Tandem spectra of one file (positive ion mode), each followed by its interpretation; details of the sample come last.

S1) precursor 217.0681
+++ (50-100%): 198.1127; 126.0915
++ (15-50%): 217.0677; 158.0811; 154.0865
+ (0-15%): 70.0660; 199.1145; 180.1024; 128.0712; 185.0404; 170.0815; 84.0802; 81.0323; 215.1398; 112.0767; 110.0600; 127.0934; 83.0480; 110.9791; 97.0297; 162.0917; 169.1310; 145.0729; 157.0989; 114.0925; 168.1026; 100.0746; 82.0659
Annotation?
Small ions: 110.0600 C6H8NO+. Eluted at 0.3 min.

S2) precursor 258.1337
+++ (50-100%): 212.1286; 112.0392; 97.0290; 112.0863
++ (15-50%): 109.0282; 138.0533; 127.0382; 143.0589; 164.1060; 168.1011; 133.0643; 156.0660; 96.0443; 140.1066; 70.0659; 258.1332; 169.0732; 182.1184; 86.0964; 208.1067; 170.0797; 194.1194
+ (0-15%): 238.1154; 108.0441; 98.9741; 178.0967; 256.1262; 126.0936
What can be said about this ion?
Tentative composition C12H20NO5+. (p = 0.86). Eluted at 0.4 min.
Peak assignments: 70.0659 C4H8N+; 86.0964 C5H12N+; 96.0443 C5H6NO+; 97.0290 C5H5O2+; 108.0441 C6H6NO+; 109.0282 C6H5O2+; 112.0392 C5H6NO2+; 127.0382 C6H7O3+; 133.0643 C9H9O+; 140.1066 C8H14NO+; 156.0660 C7H10NO3+; 164.1060 C10H14NO+; 168.1011 C9H14NO2+; 169.0732 C8H11NO3+•; 182.1184 C10H16NO2+; 212.1286 C11H18NO3+

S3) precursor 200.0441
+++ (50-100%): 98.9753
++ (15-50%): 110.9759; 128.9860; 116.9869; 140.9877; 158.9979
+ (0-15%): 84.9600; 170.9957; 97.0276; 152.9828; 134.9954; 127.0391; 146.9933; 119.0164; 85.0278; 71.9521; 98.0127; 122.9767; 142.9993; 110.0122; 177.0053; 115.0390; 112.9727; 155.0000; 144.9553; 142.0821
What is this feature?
Probably not a sample metabolite as such: calcium adduct ion, CaC4H13N2O3Na+. (p = 0.69). Eluted at 0.5 min.

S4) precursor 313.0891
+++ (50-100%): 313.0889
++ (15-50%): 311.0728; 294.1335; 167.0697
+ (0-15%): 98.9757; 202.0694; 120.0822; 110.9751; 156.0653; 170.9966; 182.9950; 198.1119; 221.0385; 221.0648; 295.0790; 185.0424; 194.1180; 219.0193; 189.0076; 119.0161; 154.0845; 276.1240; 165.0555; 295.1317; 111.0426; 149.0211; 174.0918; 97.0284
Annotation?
Losses from the precursor: H2O to 295.0790. Small ions: 156.0653 C7H10NO3+, 97.0284 C5H5O2+. Eluted at 0.5 min.

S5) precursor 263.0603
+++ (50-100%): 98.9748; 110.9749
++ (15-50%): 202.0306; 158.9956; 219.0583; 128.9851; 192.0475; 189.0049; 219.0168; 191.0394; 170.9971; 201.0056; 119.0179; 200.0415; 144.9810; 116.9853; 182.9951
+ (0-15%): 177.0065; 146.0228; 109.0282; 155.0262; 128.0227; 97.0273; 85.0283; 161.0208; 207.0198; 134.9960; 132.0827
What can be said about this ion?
Small ions: 85.0283 C4H5O2+. Eluted at 0.7 min.

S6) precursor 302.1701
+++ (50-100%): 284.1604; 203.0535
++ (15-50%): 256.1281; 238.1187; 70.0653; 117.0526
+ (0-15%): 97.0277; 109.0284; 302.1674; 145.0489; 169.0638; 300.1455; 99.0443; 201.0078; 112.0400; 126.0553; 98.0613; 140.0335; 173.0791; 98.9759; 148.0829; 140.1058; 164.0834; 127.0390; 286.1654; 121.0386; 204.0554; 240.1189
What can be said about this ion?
Losses from the precursor: H2O to 284.1604, C2H6O to 256.1281. Small ions: 127.0390 C6H7O3+, 126.0553 C6H8NO2+, 109.0284 C6H5O2+, 99.0443 C5H7O2+, 70.0653 C4H8N+. Often a marker: 70.0653 (proline immonium); isomers are possible. Eluted at 0.7 min.

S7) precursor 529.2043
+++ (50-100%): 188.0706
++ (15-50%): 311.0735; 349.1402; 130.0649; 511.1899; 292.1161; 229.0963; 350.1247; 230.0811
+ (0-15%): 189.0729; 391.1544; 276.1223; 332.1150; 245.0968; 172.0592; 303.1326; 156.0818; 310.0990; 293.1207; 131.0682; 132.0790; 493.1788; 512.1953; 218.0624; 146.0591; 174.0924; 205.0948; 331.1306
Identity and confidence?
Tentative composition C23H33N2O12+. (p = 0.54). Eluted at 0.8 min.
Peak assignments: 130.0649 C9H8N+; 146.0591 C9H8NO+; 188.0706 C11H10NO2+; 229.0963 C13H13N2O2+; 230.0811 C13H12NO3+; 245.0968 C18H13O+; 276.1223 C15H18NO4+; 332.1150 C20H16N2O3+•; 349.1402 C17H21N2O6+; 350.1247 C20H18N2O4+•; 391.1544 C12H27N2O12+

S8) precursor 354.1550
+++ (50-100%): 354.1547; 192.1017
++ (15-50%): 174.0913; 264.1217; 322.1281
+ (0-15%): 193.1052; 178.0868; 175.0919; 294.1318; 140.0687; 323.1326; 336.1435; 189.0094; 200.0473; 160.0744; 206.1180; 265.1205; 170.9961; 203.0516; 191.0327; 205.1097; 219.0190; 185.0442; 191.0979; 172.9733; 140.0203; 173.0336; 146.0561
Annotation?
Tentative composition C17H24NO7+. (p = 0.62). Eluted at 0.8 min.
Peak assignments: 174.0913 C11H12NO+; 178.0868 C10H12NO2+; 185.0442 C8H9O5+; 192.1017 C11H14NO2+; 206.1180 C12H16NO2+; 322.1281 C16H20NO6+; 336.1435 C17H22NO6+; 354.1547 C17H24NO7+ (precursor)

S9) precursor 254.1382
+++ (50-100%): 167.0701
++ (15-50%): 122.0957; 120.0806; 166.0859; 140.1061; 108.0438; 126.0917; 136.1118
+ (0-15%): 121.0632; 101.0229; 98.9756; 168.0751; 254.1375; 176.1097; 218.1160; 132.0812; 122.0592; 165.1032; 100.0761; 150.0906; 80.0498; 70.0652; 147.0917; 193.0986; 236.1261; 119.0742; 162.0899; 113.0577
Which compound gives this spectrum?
Ion C13H20NO4+, likely [M+H]+ of C13H19NO4; structure open. This scan alone may not settle the call. (p = 0.85). Eluted at 0.9 min.
Peak assignments: 70.0652 C4H8N+; 80.0498 C5H6N+; 100.0761 C5H10NO+; 101.0229 C4H5O3+; 108.0438 C6H6NO+; 120.0806 C8H10N+; 122.0592 C7H8NO+; 122.0957 C8H12N+; 126.0917 C7H12NO+; 132.0812 C9H10N+; 136.1118 C9H14N+; 140.1061 C8H14NO+; 150.0906 C9H12NO+; 166.0859 C9H12NO2+; 167.0701 C9H11O3+; 254.1375 C13H20NO4+ (precursor)

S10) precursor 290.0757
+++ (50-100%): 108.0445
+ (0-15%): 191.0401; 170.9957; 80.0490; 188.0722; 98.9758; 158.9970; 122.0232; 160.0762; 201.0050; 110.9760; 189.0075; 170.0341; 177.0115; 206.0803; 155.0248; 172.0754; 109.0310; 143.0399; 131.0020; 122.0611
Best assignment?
Small ions: 122.0232 C6H4NO2+, 108.0445 C6H6NO+, 80.0490 C5H6N+. Eluted at 1.0 min.

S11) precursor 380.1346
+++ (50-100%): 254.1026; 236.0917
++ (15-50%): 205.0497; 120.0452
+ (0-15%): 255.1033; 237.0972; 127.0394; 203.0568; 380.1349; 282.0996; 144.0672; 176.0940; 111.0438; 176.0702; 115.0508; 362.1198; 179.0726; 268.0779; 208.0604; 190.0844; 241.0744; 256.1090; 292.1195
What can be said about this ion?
Tentative composition C18H22NO8+. (p = 0.74). Eluted at 1.6 min.
Peak assignments: 111.0438 C6H7O2+; 120.0452 C7H6NO+; 127.0394 C6H7O3+; 176.0702 C10H10NO2+; 205.0497 C11H9O4+; 236.0917 C12H14NO4+; 254.1026 C12H16NO5+; 380.1349 C18H22NO8+ (precursor)

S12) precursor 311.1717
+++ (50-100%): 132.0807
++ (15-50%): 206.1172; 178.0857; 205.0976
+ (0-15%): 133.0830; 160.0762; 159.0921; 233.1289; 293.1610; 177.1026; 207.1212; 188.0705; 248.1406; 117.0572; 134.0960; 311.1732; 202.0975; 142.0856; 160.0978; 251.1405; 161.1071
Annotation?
Candidate ion formulas, none certain: C14H23N4O4+ (80% of fragment height). If right, neutral C14H22N4O4, [M+H]+. Under C14H23N4O4+: main product ions: 293.1610 C14H21N4O3+, 233.1289 C13H17N2O2+, 206.1172 C12H16NO2+, 205.0976 C11H13N2O2+, 188.0705 C11H10NO2+, 178.0857 C10H12NO2+, 177.1026 C10H13N2O+, 160.0762 C10H10NO+, 159.0921 C10H11N2+, 132.0807 C9H10N+. Eluted at 2.9 min.

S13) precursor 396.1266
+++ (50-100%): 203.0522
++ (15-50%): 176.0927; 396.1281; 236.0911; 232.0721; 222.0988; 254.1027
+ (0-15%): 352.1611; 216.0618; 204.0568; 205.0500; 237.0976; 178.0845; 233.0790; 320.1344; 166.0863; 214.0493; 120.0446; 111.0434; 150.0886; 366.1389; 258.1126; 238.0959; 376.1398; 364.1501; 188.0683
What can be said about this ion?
Losses from the precursor: C6H12O6 to 216.0618. Small ions: 166.0863 C9H12NO2+. Eluted at 3.1 min.

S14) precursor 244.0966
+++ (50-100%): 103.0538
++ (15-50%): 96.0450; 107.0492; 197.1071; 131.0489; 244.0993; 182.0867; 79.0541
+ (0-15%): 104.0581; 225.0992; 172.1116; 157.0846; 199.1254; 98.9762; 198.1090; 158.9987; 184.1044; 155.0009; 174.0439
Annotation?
Tentative composition C14H14NO3+. (p = 0.76). Eluted at 3.2 min.
Peak assignments: 79.0541 C6H7+; 96.0450 C5H6NO+; 103.0538 C8H7+; 107.0492 C7H7O+; 131.0489 C9H7O+; 172.1116 C12H14N+; 244.0993 C14H14NO3+ (precursor)

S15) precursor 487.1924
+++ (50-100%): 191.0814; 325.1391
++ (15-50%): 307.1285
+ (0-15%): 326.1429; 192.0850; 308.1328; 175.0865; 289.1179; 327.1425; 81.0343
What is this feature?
Ion C21H31N2O11+, likely [M+H]+ of C21H30N2O11; structure open. Likely class: Diazanaphthalenes. (p = 0.85). Eluted at 3.4 min.
Peak assignments: 175.0865 C10H11N2O+; 191.0814 C10H11N2O2+; 289.1179 C15H17N2O4+; 307.1285 C15H19N2O5+; 325.1391 C15H21N2O6+

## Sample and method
Source given for the study: food metagenome
Acquired on: maXis
Preparation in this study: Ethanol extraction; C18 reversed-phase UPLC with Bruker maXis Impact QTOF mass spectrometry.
Sample: method: C18 RP-UPLC, Bruker maXis Impact QTOF; material: food; extract: ethanol
Project: ONR - Human Diet - QTOF
Tags: food
